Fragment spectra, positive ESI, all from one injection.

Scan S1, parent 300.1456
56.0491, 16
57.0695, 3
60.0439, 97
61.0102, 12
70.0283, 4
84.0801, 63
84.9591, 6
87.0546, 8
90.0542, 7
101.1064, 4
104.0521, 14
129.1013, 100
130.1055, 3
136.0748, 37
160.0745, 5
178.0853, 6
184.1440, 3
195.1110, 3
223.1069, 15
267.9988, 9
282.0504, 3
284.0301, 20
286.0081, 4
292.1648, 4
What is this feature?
By mass alone: 136.0748 C8H10NO+, 129.1013 C6H13N2O+, 90.0542 C3H8NO2+, 87.0546 C3H7N2O+, 84.0801 C5H10N+, 60.0439 C2H6NO+, 56.0491 C3H6N+. Often a marker: 136.0748 (tyrosine immonium), 84.0801 (lysine or pipecolate immonium); isomers are possible. Ranked ion formulas (unconfirmed): C14H23ClN3O2+ 0.20. RT = 6.2 min

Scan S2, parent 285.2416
55.0538, 14 <C4H7+>
56.9645, 8
57.0330, 18 <C3H5O+>
57.0694, 92 <C4H9+>
65.8937, 5
67.0538, 14 <C5H7+>
69.0694, 21 <C5H9+>
71.0849, 34 <C5H11+>
81.0447, 6
81.0693, 27 <C6H9+>
83.0849, 13 <C6H11+>
84.9590, 50
85.1004, 19 <C6H13+>
93.0694, 6 <C7H9+>
95.0848, 31 <C7H11+>
97.1005, 11 <C7H13+>
109.1003, 8 <C8H13+>
110.0707, 8
133.1005, 6 <C10H13+>
268.9769, 100
269.9780, 16
270.9568, 36
285.2454, 11
Annotation?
Ion formula C17H33O3+; adduct and structure open. (p = 0.99). RT = 6.2 min

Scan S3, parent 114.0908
54.0335, 3
55.0175, 10 <C3H3O+ (C3H9N lost)>
55.0538, 12 <C4H7+ (C2H5NO lost)>
56.0492, 5 <C3H6N+ (C3H6O lost)>
56.9643, 5
58.0282, 8 <C2H4NO+ (C4H8 lost)>
58.0647, 8 <C3H8N+ (C3H4O lost)>
63.9420, 4
67.0537, 3
68.0489, 77 <C4H6N+ (C2H6O lost)>
69.0332, 3
69.0693, 14 <C5H9+ (CH3NO lost)>
70.0282, 5 <C3H4NO+ (C3H8 lost)>
70.0645, 19 <C4H8N+ (C2H4O lost)>
71.0315, 8
71.0487, 4 <C4H7O+ (C2H5N lost)>
72.0437, 15 <C3H6NO+ (C3H6 lost)>
72.0800, 3 <C4H10N+ (C2H2O lost)>
79.0537, 9 <C6H7+ (H2O + NH3 lost)>
82.0283, 5
84.0800, 14 <C5H10N+ (CH2O lost)>
86.0594, 19 <C4H8NO+ (C2H4 lost)>
86.0706, 20
96.0434, 7
96.0800, 9 <C6H10N+ (H2O lost)>
97.0106, 7
102.0472, 3
114.0905, 100 <C6H12NO+ precursor>
Best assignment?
Likely formula C6H11NO ([M+H]+, ion C6H12NO+). (p = 0.72). RT = 6.2 min.
Chance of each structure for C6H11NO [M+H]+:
- 0.33 Caprolactam, OC1=NCCCCC1
- 0.05 2-imino-4-methylpentanal, CC(C)CC(=N)C=O
- 0.05 2-iminohexanal, CCCCC(=N)C=O
- 0.57 other

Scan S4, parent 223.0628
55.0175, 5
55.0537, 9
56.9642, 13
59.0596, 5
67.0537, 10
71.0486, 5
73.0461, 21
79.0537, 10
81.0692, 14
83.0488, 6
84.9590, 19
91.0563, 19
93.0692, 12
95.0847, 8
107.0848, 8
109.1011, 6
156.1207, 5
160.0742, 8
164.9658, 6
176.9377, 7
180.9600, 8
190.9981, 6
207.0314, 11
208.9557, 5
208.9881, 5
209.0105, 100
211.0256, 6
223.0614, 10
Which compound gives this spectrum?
By mass alone: 107.0848 C8H11+, 95.0847 C7H11+, 93.0692 C7H9+, 83.0488 C5H7O+, 81.0692 C6H9+, 79.0537 C6H7+, 67.0537 C5H7+, 59.0596 C2H7N2+, 55.0537 C4H7+. RT = 6.2 min

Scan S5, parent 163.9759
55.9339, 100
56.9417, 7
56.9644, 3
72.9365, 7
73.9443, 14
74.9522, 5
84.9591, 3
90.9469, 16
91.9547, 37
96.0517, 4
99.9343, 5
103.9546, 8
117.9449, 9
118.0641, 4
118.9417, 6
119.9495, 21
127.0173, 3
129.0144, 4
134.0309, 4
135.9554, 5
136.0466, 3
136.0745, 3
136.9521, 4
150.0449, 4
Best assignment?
Reads as inorganic or metal-containing ion. (p = 0.80). RT = 6.2 min

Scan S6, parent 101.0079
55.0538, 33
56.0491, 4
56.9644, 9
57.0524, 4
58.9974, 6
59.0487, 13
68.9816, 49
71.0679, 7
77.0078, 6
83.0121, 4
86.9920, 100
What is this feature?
Probably not a sample metabolite as such: magnesium adduct ion, MgC2H5O3+. (p = 0.97). RT = 6.2 min

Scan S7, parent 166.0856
56.9643, 5
69.9825, 3
71.9512, 5
87.9928, 7
93.0691, 6 <C7H9+ (C2H3NO2 lost)>
101.9490, 33
103.0534, 21 <C8H7+ (CH5NO2 lost)>
106.0034, 9
119.9595, 15
120.0194, 7
120.0799, 100 <C8H10N+ (CH2O2 lost)>
137.9698, 7
166.0854, 6 <C9H12NO2+ precursor>
Identity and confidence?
[M+H]+ of C9H11NO2; best candidate, uncertain: Phenylalanine, NC(Cc1ccccc1)C(=O)O. (p = 0.60). RT = 6.2 min.
Chance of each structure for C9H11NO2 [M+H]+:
- 0.60 Phenylalanine, NC(Cc1ccccc1)C(=O)O
- 0.40 other

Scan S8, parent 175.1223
55.0538, 7 <C4H7+>
56.9644, 58
70.0646, 10 <C4H8N+>
81.0692, 5 <C6H9+ (C5H6N2 lost)>
84.9591, 50
91.0536, 48 <C7H7+ (C4H8N2 lost)>
94.0645, 19 <C6H8N+ (C5H7N lost)>
98.9748, 5
100.9904, 14
102.9697, 6
105.0693, 15 <C8H9+ (C3H6N2 lost)>
119.0850, 15 <C9H11+ (C2H4N2 lost)>
120.0801, 9 <C8H10N+ (C3H5N lost)>
128.9852, 5
129.0689, 6 <C10H9+ (CH6N2 lost)>
130.0644, 5 <C9H8N+ (C2H7N lost)>
132.0802, 6 <C9H10N+ (C2H5N lost)>
132.9778, 7
133.0880, 6
133.1005, 8 <C10H13+ (CH2N2 lost)>
143.0723, 13 <C10H9N+•>
146.9946, 11
148.1115, 48 <C10H14N+ (HCN lost)>
158.0960, 30 <C11H12N+ (NH3 lost)>
160.0992, 11 <C10H12N2+•>
161.0103, 7
165.0065, 5
175.1226, 100 <C11H15N2+ precursor>
Identity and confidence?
Likely formula C11H14N2 ([M+H]+, ion C11H15N2+). (p = 0.74). RT = 6.2 min

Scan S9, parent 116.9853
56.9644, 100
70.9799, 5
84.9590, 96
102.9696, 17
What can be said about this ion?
Reads as inorganic or metal-containing ion. (p = 0.80). RT = 6.2 min

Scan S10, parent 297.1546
57.0696, 5 <C4H9+>
60.0439, 56 <C2H6NO+>
60.0552, 12
69.0694, 4 <C5H9+>
70.0646, 76 <C4H8N+>
71.0681, 4
73.0462, 9
81.0698, 4 <C6H9+>
84.9591, 17
87.0546, 18 <C3H7N2O+>
95.0846, 5 <C7H11+>
112.0862, 6 <C5H10N3+>
116.0699, 8 <C5H10NO2+>
120.0800, 100 <C8H10N+>
121.0838, 7
140.0810, 8 <C6H10N3O+>
144.0801, 18 <C10H10N+>
157.0964, 8 <C7H13N2O2+>
158.0916, 8 <C6H12N3O2+>
162.0906, 29 <C10H12NO+>
175.1180, 38 <C6H15N4O2+>
207.1119, 56 <C11H15N2O2+ (C2H6N2O2 lost)>
255.1442, 10
266.9980, 14
272.1715, 7
283.0294, 67
285.0113, 4
285.0448, 24
What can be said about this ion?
[M+NH4]+ of C13H17N3O4; a weak lead is asparaginyl-phenylalanine, NC(=O)CC(N)C(=O)NC(Cc1ccccc1)C(=O)O or something close to it. Another ion of the same compound would help confirm this. (p = 0.52). RT = 6.3 min

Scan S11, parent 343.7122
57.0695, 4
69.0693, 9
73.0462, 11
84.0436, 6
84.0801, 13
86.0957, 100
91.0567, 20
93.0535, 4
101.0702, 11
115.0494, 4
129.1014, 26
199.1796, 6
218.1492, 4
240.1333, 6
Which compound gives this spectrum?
By mass alone: 129.1014 C6H13N2O+, 101.0702 C4H9N2O+, 86.0957 C5H12N+, 84.0801 C5H10N+, 84.0436 C4H6NO+, 69.0693 C5H9+. Often a marker: 86.0957 (leucine or isoleucine immonium); isomers are possible. RT = 6.3 min

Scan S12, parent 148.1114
55.0540, 5 <C4H7+ (C6H7N lost)>
56.9644, 10
65.0381, 12 <C5H5+ (C5H9N lost)>
84.0802, 14 <C5H10N+ (C5H4 lost)>
84.9589, 29
85.0276, 6
88.0751, 6
91.0535, 10 <C7H7+ (C3H7N lost)>
92.0487, 13 <C6H6N+ (C4H8 lost)>
92.0557, 5
94.0644, 13 <C6H8N+ (C4H6 lost)>
95.0484, 7
102.0908, 7
102.9697, 5
105.0695, 7 <C8H9+ (C2H5N lost)>
106.0645, 7 <C7H8N+ (C3H6 lost)>
106.0726, 5
118.0646, 9 <C8H8N+ (C2H6 lost)>
120.0300, 5
120.0435, 9
120.0799, 24 <C8H10N+ (C2H4 lost)>
120.0885, 6
130.0284, 7
130.0390, 7
132.0801, 9 <C9H10N+ (CH4 lost)>
133.0878, 23
138.0405, 5
148.1112, 100 <C10H14N+ precursor>
Annotation?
Tentative composition C10H14N+. (p = 0.89). RT = 6.3 min

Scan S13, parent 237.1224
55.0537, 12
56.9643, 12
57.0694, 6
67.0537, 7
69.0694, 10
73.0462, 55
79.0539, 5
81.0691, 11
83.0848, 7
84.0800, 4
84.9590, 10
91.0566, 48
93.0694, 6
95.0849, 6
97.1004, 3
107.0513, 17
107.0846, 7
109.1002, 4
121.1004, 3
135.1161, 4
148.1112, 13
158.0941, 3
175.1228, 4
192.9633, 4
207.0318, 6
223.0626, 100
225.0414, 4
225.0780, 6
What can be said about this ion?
Tentative composition C12H17N2O3+. Another ion of the same compound would help confirm this. Some main peaks are unassigned, so the spectrum may be mixed. RT = 6.3 min

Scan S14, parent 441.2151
84.0801, 29 <C5H10N+>
129.1014, 100 <C6H13N2O+>
136.0749, 18 <C8H10NO+>
247.1430, 3
261.1257, 3
275.1377, 4
278.1524, 9 <C19H20NO+>
292.1646, 9
Which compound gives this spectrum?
[M+H]+ of C20H32N4O5S; a weak lead is Tyr-Lys-Met, CSCCC(NC(=O)C(CCCCN)NC(=O)C(N)Cc1ccc(O)cc1)C(=O)O or something close to it. Class: Polypeptides. (p = 0.64). RT = 6.3 min.
Chance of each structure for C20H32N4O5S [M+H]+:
- 0.64 Tyr-Lys-Met, CSCCC(NC(=O)C(CCCCN)NC(=O)C(N)Cc1ccc(O)cc1)C(=O)O
- 0.36 other

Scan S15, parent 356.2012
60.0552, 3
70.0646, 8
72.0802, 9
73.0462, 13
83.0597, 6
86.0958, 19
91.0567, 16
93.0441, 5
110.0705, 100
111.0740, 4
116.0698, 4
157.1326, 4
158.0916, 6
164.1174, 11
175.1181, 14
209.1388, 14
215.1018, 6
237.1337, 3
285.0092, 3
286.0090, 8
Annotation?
By mass alone: 164.1174 C9H14N3+, 158.0916 C6H12N3O2+, 110.0705 C5H8N3+, 86.0958 C5H12N+, 83.0597 C4H7N2+, 72.0802 C4H10N+, 70.0646 C4H8N+. Often a marker: 110.0705 (histidine immonium), 86.0958 (leucine or isoleucine immonium); isomers are possible. Ranked ion formulas (unconfirmed): C13H30N3O8+ 0.11. RT = 6.3 min

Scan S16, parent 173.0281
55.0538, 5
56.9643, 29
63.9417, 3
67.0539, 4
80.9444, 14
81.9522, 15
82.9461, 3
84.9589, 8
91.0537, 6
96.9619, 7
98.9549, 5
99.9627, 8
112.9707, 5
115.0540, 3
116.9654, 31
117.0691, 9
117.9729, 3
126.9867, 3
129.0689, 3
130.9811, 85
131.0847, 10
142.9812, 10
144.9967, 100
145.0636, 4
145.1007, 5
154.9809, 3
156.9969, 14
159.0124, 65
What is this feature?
Reads as inorganic or metal-containing ion. This scan alone may not settle the call. (p = 0.78). RT = 6.3 min

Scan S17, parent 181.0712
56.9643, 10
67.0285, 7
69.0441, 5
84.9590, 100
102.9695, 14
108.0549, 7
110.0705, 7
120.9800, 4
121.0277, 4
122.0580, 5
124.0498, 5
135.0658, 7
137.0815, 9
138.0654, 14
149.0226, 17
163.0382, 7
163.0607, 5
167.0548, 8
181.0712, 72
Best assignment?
Ion formula C7H9N4O2+; adduct and structure open. This scan alone may not settle the call. Some main peaks are unassigned, so the spectrum may be mixed. RT = 6.3 min

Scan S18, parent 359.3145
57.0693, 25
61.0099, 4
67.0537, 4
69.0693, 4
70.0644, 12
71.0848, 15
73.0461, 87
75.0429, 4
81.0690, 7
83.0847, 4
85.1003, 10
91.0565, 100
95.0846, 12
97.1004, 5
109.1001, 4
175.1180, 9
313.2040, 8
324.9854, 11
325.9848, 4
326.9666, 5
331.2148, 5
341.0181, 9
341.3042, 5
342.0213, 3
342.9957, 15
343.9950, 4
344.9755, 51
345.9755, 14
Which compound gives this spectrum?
By mass alone: 97.1004 C7H13+, 95.0846 C7H11+, 85.1003 C6H13+, 81.0690 C6H9+, 71.0848 C5H11+, 70.0644 C4H8N+, 57.0693 C4H9+. RT = 6.3 min

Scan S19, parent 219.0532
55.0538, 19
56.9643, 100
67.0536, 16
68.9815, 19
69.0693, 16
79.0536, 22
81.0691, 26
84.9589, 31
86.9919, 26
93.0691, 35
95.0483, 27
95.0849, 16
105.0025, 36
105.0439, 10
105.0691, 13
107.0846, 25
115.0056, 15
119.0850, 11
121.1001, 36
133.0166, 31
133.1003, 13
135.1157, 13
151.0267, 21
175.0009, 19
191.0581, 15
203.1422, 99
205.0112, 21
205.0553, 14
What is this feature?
Probably not a sample metabolite as such: calcium adduct ion, CaC7H15O5+. This scan alone may not settle the call. (p = 0.95). RT = 6.3 min

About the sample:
Source: Homo sapiens
MS platform: Orbitrap Fusion Lumos
Material: plasma (NIST RM 8231 suite)
Extract: cold ethanol protein precipitation
Group: suite 3 material B
Method: C18 HSS T3, positive mode
Data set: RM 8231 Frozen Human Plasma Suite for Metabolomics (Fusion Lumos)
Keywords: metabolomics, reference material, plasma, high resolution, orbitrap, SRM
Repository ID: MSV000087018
